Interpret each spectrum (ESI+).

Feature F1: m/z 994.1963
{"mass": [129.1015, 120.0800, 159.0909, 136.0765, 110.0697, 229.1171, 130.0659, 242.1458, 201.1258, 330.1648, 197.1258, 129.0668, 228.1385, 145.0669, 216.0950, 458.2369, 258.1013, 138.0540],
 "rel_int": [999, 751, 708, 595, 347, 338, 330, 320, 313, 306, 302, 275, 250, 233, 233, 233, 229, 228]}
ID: Small ions: 136.0765 C8H10NO+, 130.0659 C9H8N+. No confident formula. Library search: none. Observed at 432 s.

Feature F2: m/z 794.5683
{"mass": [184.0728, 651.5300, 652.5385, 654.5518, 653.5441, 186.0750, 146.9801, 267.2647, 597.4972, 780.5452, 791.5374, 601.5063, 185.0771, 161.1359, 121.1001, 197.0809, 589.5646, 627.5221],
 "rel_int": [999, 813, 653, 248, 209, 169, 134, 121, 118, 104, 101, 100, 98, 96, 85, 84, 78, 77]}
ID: Tentative composition C45H81NO8P+. Likely class: Glycerophospholipids. Estimated probability 0.84. Observed at 820 s.
Peak formulas, by exact mass: 121.1001 C9H13+ | 184.0728 C5H15NO4P+ | 197.0809 C10H13O4+

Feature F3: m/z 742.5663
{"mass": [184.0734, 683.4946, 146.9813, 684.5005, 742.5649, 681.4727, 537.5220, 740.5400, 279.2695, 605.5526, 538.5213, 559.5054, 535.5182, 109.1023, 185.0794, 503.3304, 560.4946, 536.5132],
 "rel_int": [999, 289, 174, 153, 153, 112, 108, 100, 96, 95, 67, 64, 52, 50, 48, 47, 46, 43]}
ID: Likely the lipid PC O-34:3 (C42H80NO7P, [M+H]+). Estimated probability 0.72. Observed at 735 s.
Peak formulas, by exact mass: 184.0734 C5H15NO4P+ | 279.2695 C19H35O+ | 537.5220 C35H69O3+ | 538.5213 C34H68NO3+ | 559.5054 C37H67O3+ | 605.5526 C39H73O4+ | 683.4946 C39H72O7P+ (C3H9N lost) | 742.5649 precursor

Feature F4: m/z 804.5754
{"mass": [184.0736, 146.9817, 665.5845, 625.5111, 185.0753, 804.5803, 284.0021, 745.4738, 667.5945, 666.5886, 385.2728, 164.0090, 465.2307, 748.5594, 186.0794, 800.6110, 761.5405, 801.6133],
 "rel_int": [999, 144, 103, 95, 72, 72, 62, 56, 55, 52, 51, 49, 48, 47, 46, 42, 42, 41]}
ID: Tentative composition C43H83NO10P+. Likely class: Glycerophospholipids. Estimated probability 0.61. Observed at 764 s.
Peak formulas, by exact mass: 184.0736 C5H15NO4P+ | 804.5803 precursor

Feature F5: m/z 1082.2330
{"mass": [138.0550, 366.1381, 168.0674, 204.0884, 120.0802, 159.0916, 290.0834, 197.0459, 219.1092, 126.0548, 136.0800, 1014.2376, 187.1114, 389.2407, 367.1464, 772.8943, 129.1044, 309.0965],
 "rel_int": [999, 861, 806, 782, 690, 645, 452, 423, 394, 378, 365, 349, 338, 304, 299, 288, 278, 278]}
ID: No confident formula. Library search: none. Observed at 464 s.

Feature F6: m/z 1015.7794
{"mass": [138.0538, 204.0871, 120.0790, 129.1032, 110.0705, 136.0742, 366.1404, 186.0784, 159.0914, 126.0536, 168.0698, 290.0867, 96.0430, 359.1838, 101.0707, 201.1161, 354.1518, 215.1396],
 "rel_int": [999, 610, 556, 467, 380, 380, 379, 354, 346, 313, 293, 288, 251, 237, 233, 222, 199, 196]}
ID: Small ions: 101.0707 C4H9N2O+. No confident formula. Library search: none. Observed at 461 s.

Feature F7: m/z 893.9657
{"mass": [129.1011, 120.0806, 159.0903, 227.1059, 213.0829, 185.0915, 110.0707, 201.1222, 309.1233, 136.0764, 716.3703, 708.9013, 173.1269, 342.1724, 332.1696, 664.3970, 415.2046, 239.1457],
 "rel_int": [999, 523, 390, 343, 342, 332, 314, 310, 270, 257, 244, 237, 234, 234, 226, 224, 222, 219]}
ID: Small ions: 136.0764 C8H10NO+. No confident formula. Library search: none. Observed at 435 s.

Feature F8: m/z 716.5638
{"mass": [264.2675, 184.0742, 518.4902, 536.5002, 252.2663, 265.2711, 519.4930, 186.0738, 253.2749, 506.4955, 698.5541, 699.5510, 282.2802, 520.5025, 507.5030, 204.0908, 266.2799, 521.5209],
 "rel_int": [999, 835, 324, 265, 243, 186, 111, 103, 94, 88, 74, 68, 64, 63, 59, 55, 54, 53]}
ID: Losses from the precursor: C6H12O6 to 536.5002. No confident formula. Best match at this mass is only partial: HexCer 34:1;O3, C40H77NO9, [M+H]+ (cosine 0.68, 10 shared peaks). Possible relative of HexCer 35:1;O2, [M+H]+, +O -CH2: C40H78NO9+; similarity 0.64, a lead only. Observed at 770 s.

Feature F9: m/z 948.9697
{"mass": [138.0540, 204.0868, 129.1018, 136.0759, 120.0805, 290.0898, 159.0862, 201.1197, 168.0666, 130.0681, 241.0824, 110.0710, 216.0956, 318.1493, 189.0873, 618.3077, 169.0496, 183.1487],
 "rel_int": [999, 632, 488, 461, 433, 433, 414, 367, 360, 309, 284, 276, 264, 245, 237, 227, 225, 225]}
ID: No confident formula. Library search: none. Observed at 461 s.

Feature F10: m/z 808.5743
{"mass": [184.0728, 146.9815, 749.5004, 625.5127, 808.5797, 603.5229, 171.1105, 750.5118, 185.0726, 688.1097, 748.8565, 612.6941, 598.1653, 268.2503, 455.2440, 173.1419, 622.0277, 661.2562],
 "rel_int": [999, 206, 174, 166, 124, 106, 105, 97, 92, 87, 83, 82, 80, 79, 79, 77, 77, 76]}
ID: Tentative composition C42H83NO11P+. This scan alone may not settle the call. Estimated probability 0.64. Observed at 588 s.
Peak formulas, by exact mass: 184.0728 C5H15NO4P+ | 749.5004 C39H74O11P+ (C3H9N lost)
Chance of each structure: 23% CCCCCCCCCCCCCCCC(=O)OCC(COP(=O)([O-])OCC[N+](C)(C)C)OC(=O)CCCCCCCC1OOC(CCCCCCCC)O1 as [M+H]+ | 3% CCCCCCCCCCCCCCCC(=O)OCC(COP(=O)(O)OCC[N+](C)(C)C)OC(=O)CCCCCCCC1OOOC1CCCCCCCC as [M]+ | 74% something else

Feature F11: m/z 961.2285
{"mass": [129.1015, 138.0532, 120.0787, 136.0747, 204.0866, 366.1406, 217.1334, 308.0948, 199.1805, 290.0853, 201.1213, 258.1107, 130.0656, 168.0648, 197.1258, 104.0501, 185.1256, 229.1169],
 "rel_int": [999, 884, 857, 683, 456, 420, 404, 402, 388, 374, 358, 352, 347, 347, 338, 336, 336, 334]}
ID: Small ions: 130.0656 C9H8N+, 104.0501 C7H6N+. No confident formula. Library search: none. Observed at 453 s.

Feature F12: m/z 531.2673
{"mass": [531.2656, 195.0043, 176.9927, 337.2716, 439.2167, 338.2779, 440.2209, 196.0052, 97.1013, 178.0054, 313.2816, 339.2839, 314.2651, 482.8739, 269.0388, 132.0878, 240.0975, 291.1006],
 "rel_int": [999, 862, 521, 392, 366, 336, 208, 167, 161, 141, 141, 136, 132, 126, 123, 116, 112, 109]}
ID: Tentative composition C24H45NaO9P+. Observed at 528 s.

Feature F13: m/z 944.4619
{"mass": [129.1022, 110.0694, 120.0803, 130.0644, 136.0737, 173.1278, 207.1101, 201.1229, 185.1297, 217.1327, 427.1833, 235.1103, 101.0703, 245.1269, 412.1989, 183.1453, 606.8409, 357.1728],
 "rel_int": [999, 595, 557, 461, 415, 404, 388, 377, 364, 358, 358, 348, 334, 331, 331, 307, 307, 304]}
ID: Small ions: 130.0644 C9H8N+, 101.0703 C4H9N2O+. No confident formula. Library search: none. Observed at 439 s.

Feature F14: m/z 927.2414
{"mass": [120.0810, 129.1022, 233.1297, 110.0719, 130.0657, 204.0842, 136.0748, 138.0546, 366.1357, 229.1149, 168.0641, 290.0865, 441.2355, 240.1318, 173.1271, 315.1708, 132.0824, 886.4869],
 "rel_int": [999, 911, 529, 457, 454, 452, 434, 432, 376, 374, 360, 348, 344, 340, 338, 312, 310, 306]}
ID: Small ions: 130.0657 C9H8N+. No confident formula. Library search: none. Observed at 454 s.

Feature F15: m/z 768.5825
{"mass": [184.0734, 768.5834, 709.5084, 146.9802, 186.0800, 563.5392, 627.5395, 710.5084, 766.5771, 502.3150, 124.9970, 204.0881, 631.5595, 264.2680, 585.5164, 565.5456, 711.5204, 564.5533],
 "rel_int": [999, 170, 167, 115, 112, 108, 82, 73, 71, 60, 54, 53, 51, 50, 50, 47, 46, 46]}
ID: A weak lead: PC O-36:4, C44H82NO7P, [M+H]+. Estimated probability 0.63. Observed at 768 s.
Peak formulas, by exact mass: 184.0734 C5H15NO4P+ | 264.2680 C18H34N+ | 563.5392 C37H71O3+ | 564.5533 C40H70N+ | 710.5084 C40H73NO7P+ (C4H10 lost)

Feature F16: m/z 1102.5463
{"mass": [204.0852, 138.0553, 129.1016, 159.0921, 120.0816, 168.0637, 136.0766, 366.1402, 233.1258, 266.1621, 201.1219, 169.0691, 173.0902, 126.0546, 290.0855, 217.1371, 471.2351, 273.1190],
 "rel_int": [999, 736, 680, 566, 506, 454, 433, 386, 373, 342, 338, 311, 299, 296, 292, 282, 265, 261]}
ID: Small ions: 138.0553 C7H8NO2+, 136.0766 C8H10NO+. No confident formula. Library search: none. Observed at 454 s.

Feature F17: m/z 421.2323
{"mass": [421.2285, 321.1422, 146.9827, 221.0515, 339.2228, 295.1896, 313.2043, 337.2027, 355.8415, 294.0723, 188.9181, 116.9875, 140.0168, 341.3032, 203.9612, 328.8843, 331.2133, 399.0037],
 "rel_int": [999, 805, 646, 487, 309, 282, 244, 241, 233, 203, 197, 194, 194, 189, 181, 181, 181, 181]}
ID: [M+Na]+ of C18H39O7P; best candidate, uncertain: Tri(butoxyethyl)phosphate, CCCCOCCOP(=O)(OCCOCCCC)OCCOCCCC. Observed at 554 s.

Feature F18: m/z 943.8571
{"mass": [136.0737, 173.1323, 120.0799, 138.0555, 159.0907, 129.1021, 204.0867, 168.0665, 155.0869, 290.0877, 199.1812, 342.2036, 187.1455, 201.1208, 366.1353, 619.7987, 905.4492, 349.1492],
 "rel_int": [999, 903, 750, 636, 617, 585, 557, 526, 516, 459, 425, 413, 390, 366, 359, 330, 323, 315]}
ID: Small ions: 173.1323 C13H17+, 138.0555 C7H8NO2+. No confident formula. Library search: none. Observed at 450 s.

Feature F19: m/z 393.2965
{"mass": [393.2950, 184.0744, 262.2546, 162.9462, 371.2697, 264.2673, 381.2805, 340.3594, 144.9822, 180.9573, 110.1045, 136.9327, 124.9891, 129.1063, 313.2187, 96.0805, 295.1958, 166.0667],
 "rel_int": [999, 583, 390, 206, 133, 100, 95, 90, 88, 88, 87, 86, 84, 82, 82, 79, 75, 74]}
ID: Small ions: 96.0805 C6H10N+. No confident formula. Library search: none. Observed at 765 s.

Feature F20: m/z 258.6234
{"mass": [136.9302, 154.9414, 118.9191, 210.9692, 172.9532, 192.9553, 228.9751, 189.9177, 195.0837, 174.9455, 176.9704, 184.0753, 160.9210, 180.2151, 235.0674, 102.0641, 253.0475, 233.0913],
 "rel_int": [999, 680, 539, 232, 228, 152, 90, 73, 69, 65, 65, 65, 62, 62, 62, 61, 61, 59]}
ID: Reads as inorganic or metal-containing ion. Estimated probability 0.80. Observed at 501 s.

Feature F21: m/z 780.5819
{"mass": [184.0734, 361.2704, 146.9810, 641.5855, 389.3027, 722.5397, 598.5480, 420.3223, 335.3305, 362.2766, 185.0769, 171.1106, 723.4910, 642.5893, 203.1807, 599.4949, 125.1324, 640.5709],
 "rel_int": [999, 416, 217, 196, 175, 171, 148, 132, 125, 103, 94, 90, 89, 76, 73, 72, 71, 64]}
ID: Tentative composition C45H83NO7P+. Observed at 725 s.
Peak formulas, by exact mass: 125.1324 C9H17+ | 184.0734 C5H15NO4P+ | 335.3305 C23H43O+ | 361.2704 C23H37O3+ | 389.3027 C25H41O3+ | 641.5855 C43H77O3+

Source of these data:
Organism: Mus musculus
MS platform: maXis
Study design: Control mouse dataset with aqueous (A) and organic (B) extraction fractions of numbered samples, plus chow, stool, control and QC samples. Runs are triplicate injections of each sample.
Preparation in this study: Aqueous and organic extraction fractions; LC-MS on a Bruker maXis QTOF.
Sample metadata: extract: aqueous
Title: Mouse dataset
